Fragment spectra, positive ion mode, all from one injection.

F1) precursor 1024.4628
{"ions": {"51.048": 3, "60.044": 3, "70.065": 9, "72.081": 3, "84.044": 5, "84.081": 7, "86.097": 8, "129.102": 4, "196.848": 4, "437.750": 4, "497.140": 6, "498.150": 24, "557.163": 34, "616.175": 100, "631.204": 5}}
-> By mass alone: 86.097 C5H12N+, 84.081 C5H10N+, 70.065 C4H8N+. It comes off at 6.2 min.

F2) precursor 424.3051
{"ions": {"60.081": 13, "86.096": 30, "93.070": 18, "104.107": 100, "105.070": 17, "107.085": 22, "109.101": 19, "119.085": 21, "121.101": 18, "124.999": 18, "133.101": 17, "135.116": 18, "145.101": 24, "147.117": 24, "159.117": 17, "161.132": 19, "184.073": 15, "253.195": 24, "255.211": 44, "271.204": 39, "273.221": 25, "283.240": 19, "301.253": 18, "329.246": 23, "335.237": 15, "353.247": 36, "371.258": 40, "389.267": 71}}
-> Tentative composition C24H42NO5+. It comes off at 6.2 min.
Assigned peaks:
- 389.267: C24H37O4+ (loss of H2O + NH3)
- 371.258: C24H35O3+ (loss of 2 H2O + NH3)
- 353.247: C24H33O2+ (loss of H9NO3)
- 335.237: C24H31O+ (loss of H11NO4)
- 329.246: C22H33O2+ (loss of C2H9NO3)
- 301.253: C21H33O+
- 273.221: C19H29O+
- 184.073: C9H12O4+•
- 161.132: C12H17+
- 159.117: C12H15+
- 147.117: C11H15+
- 145.101: C11H13+
- 135.116: C10H15+
- 133.101: C10H13+
- 121.101: C9H13+
- 119.085: C9H11+
- 109.101: C8H13+
- 107.085: C8H11+
- 105.070: C8H9+
- 93.070: C7H9+

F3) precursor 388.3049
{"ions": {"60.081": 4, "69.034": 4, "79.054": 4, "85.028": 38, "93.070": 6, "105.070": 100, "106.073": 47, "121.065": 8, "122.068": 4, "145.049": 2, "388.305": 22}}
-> Tentative composition C21H42NO5+. This scan alone may not settle the call. It comes off at 6.2 min.
Assigned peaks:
- 388.305: C21H42NO5+ precursor
- 121.065: C8H9O+
- 105.070: C8H9+
- 93.070: C7H9+
- 85.028: C4H5O2+
- 69.034: C4H5O+

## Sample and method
Sample origin: Mus musculus
Instrument: Q Exactive
Study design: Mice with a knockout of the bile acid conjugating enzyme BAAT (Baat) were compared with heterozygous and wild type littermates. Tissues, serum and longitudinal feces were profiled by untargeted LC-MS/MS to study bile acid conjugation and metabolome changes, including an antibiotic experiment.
Genotype: Baat knockout
Material: feces
Extract: 70% methanol
Dataset: BAAT knockout mouse metabolome
Tags: Mouse, bile acid, BAAT
